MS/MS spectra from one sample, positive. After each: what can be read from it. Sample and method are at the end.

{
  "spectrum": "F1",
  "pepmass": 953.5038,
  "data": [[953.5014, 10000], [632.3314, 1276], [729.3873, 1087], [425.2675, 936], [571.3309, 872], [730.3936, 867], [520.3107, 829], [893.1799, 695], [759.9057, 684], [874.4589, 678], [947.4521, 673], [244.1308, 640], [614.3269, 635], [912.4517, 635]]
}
C44H70N10NaO12+; most likely C44H70N10O12 as [M+Na]+. No structure assigned. This ion alone may not settle the call. Confidence 0.73. Retention time: 4.4 min.

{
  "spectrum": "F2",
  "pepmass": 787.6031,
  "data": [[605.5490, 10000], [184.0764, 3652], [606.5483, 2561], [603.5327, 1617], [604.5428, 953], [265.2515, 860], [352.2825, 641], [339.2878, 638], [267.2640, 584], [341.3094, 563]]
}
Tentative composition C44H85NO8P+. Likely class: Glycerophospholipids. The selected precursor is its M+1 isotope peak. Confidence 0.85. Retention time: 5.9 min.

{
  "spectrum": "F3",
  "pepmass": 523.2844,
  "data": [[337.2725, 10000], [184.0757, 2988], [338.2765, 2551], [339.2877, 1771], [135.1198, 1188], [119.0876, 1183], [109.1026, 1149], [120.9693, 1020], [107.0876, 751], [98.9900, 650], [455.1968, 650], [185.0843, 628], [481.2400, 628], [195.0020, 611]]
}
Tentatively the lipid LPS 18:2 (C24H44NO9P, [M+H]+). The selected precursor is its M+1 isotope peak. Confidence 0.52. Retention time: 6.3 min.

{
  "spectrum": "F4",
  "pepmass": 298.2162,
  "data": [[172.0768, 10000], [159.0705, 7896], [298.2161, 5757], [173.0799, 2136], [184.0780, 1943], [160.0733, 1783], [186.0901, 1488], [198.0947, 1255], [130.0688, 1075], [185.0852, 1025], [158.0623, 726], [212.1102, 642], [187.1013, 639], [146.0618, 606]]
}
Tentative composition C20H28NO+. This scan alone may not settle the call. Retention time: 6.5 min.

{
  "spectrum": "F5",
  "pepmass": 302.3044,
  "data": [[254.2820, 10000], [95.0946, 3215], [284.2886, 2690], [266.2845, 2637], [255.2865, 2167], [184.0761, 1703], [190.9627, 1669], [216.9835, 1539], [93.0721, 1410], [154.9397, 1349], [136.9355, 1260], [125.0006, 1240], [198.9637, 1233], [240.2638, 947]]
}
The ion is C18H40NO2+. Some main peaks are unassigned, so the spectrum may be mixed. Retention time: 6.8 min.

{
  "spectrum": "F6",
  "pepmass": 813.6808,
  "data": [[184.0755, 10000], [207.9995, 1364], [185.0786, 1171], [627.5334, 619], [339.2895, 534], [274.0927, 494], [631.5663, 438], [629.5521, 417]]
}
C47H94N2O6P+; most likely C47H93N2O6P as [M+H]+. No structure assigned. Likely class: Sphingolipids. Confidence 0.75. Retention time: 7.2 min.
Fragment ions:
207.9995 = C5H7NO6P+
339.2895 = C21H39O3+

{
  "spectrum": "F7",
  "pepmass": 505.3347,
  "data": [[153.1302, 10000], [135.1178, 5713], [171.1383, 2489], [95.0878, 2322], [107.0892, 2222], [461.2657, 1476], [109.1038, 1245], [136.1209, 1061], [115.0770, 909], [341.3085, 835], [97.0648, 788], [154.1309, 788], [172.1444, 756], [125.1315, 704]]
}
Tentative composition C26H49O9+. The call may need more than this one scan. Some main peaks are unassigned, so the spectrum may be mixed. Retention time: 7.4 min.

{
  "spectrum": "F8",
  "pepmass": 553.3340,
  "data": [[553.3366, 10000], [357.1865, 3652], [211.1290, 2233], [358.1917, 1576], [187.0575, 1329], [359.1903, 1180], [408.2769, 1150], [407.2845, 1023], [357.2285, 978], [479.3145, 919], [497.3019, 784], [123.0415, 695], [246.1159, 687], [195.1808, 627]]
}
The ion is C28H50NaO9+. This scan alone may not settle the call. Retention time: 7.8 min.

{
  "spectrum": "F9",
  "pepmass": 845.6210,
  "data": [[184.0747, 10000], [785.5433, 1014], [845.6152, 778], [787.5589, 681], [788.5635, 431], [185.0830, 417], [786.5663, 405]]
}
Tentative composition C48H88NNaO7P+. The selected precursor is its M+1 isotope peak. Confidence 0.64. Retention time: 10.1 min.

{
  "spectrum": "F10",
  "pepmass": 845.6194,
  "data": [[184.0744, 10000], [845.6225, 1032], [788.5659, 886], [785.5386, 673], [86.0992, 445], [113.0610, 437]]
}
Tentative composition C48H88NNaO7P+. The selected precursor is its M+1 isotope peak. Confidence 0.66. Retention time: 10.6 min.

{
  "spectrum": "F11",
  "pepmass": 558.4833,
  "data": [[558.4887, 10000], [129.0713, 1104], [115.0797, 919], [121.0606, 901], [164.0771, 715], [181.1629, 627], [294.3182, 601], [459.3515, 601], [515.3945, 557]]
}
Tentative composition C34H65NNaO3+. This ion alone may not settle the call. Retention time: 11.4 min.

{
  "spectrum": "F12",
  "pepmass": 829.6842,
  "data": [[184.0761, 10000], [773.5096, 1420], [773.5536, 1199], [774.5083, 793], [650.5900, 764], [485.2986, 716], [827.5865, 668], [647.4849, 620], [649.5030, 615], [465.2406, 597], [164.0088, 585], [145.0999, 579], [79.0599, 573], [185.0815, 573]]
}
Tentatively the lipid PC O-40:2 (C48H94NO7P, [M+H]+). The selected precursor is its M+1 isotope peak. Confidence 0.69. Retention time: 11.5 min.

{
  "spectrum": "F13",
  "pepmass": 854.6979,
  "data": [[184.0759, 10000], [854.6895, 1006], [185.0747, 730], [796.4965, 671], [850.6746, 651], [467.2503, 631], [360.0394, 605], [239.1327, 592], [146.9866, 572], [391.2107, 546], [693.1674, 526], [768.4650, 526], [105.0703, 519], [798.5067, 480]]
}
Tentative composition C50H97NO7P+. Confidence 0.69. Retention time: 12.2 min.
Fragment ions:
105.0703 = C8H9+

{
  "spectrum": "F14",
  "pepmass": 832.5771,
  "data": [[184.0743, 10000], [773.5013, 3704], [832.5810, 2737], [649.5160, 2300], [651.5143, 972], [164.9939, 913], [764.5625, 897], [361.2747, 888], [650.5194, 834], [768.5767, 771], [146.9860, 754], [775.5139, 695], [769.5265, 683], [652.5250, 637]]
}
Probably PC 40:7, C48H82NO8P, as [M+H]+. This scan alone may not settle the call. Confidence 0.85. Retention time: 13.1 min.
Fragment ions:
164.9939 = C4H6O5P+
361.2747 = C23H37O3+
764.5625 = C44H79NO7P+ (C4H4O lost)
832.5810 = C48H83NO8P+ (precursor)

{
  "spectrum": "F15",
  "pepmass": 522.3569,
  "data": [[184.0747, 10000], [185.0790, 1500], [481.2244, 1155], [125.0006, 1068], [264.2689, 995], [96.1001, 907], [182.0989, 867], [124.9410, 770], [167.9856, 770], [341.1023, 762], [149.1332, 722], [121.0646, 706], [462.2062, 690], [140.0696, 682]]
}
The ion is C26H53NO7P+. Likely class: Glycerophospholipids. This scan alone may not settle the call. Confidence 0.94. Retention time: 13.3 min.
Fragment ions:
121.0646 = C8H9O+
125.0006 = C2H6O4P+
149.1332 = C11H17+
264.2689 = C18H34N+

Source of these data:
Species: Homo sapiens
MS platform: maXis
Extract: ethyl acetate and methanol
Clinical group: cystic fibrosis
Material: sputum
Method: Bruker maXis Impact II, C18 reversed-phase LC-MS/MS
Dataset: Longitudinal CF Sputum Samples
